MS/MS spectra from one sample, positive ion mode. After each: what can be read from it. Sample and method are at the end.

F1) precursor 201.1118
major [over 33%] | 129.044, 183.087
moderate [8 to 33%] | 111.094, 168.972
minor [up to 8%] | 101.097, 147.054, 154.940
Best ion formula, uncertain: C10H17O4+. A better scan would help confirm this. Some main peaks are unassigned, so the spectrum may be mixed. RT 383 s.

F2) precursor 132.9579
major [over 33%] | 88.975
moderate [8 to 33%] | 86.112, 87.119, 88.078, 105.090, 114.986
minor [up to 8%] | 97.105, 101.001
Likely inorganic or metal-containing ion. A better scan would help confirm this. RT 383 s.

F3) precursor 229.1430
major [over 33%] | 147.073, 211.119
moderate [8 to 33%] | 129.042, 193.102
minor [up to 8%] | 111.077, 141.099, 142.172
Best ion formula, uncertain: C12H21O4+. A better scan would help confirm this. Some main peaks are unassigned, so the spectrum may be mixed. RT 384 s.

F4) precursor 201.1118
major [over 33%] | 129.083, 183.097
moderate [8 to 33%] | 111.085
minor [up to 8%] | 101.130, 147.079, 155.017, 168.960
Best ion formula, uncertain: C10H17O4+. A better scan would help confirm this. Some main peaks are unassigned, so the spectrum may be mixed. RT 384 s.

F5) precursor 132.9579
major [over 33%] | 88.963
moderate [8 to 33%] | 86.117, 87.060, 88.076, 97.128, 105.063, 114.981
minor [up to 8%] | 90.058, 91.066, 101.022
Likely inorganic or metal-containing ion. A better scan would help confirm this. RT 384 s.

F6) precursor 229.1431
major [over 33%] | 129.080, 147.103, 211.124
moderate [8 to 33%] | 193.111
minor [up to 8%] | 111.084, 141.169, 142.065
Best ion formula, uncertain: C12H21O4+. A better scan would help confirm this. Some main peaks are unassigned, so the spectrum may be mixed. RT 385 s.

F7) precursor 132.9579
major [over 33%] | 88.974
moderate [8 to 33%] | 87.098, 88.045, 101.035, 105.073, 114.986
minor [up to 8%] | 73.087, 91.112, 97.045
Likely inorganic or metal-containing ion. A better scan would help confirm this. RT 385 s.

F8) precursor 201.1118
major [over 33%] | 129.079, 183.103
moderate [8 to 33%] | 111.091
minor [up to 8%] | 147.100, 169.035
Best ion formula, uncertain: C10H17O4+. A better scan would help confirm this. Some main peaks are unassigned, so the spectrum may be mixed. RT 385 s.

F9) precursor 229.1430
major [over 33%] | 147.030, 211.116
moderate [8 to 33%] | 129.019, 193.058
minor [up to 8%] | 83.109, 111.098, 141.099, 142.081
Best ion formula, uncertain: C12H21O4+. A better scan would help confirm this. Some main peaks are unassigned, so the spectrum may be mixed. RT 386 s.

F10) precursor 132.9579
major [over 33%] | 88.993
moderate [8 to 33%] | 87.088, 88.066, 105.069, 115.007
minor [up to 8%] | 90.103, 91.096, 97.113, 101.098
Likely inorganic or metal-containing ion. A better scan would help confirm this. RT 386 s.

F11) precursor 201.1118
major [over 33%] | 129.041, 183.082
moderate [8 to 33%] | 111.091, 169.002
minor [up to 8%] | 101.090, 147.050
Best ion formula, uncertain: C10H17O4+. A better scan would help confirm this. Some main peaks are unassigned, so the spectrum may be mixed. RT 387 s.

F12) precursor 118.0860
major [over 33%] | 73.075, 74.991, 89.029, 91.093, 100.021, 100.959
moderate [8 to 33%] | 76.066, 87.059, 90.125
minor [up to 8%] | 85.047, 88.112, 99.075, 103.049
Best ion formula, uncertain: C5H12NO2+. Some main peaks are unassigned, so the spectrum may be mixed. RT 387 s.

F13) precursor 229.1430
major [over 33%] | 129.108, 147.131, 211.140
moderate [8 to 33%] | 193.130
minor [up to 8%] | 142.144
Composition C12H21O4+; not identified further. A better scan would help confirm this. Some main peaks are unassigned, so the spectrum may be mixed. RT 387 s.

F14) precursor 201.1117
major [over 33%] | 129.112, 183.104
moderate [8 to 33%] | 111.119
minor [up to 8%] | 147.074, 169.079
Best ion formula, uncertain: C10H17O4+. A better scan would help confirm this. RT 388 s.

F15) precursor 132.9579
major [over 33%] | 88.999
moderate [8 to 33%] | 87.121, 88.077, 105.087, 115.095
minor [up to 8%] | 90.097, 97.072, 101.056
Likely inorganic or metal-containing ion. A better scan would help confirm this. RT 388 s.

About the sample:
Source: Homo sapiens
Instrument: LTQ Orbitrap Velos (Thermo Scientific)
Material: maternal plasma
Data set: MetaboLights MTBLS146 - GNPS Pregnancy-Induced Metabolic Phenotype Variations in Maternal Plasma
